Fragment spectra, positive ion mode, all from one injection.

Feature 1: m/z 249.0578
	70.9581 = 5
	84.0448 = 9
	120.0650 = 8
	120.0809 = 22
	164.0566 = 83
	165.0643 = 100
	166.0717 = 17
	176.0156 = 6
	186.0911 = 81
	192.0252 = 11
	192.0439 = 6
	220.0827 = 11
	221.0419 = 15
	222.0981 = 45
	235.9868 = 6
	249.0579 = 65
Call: No confident match or formula. Eluted at 3.3 min.

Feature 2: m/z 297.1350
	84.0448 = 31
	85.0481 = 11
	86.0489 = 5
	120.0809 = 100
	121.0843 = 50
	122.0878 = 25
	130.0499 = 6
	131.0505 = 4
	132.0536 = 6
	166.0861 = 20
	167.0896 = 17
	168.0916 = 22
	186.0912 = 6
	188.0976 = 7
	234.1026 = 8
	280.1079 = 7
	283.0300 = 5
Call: Ranked ion formulas (unconfirmed): C16H17N4O2+ (51% of fragment height). Top candidate: [M+H]+ of C16H16N4O2. Assuming C16H17N4O2+: fragments: 280.1079 C16H14N3O2+, 234.1026 C15H12N3+, 186.0912 C12H12NO+, 166.0861 C9H12NO2+, 120.0809 C8H10N+, 84.0448 C4H6NO+. Eluted at 3.3 min.

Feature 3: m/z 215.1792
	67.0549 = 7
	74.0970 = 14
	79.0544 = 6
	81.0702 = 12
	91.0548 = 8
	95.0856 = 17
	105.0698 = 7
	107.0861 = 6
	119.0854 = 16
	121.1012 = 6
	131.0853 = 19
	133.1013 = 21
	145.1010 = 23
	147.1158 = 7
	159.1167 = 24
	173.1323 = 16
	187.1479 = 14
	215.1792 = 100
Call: Precursor loses C2H4 to 187.1479, C3H6 to 173.1323, C4H8 to 159.1167, C5H8 to 147.1158. Small ions: 173.1323 C13H17+, 159.1167 C12H15+, 145.1010 C11H13+, 133.1013 C10H13+, 131.0853 C10H11+, 121.1012 C9H13+, 119.0854 C9H11+, 105.0698 C8H9+, 95.0856 C7H11+, 81.0702 C6H9+, 79.0544 C6H7+. Eluted at 10.8 min.

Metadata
Organism or sample type: Synechococcus elongatus
Instrument: Q Exactive HF
Preparation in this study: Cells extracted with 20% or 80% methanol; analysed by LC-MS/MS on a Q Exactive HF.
This injection: extract: 20% methanol; strain: PCC 7942; genotype: cutA knockout
Title: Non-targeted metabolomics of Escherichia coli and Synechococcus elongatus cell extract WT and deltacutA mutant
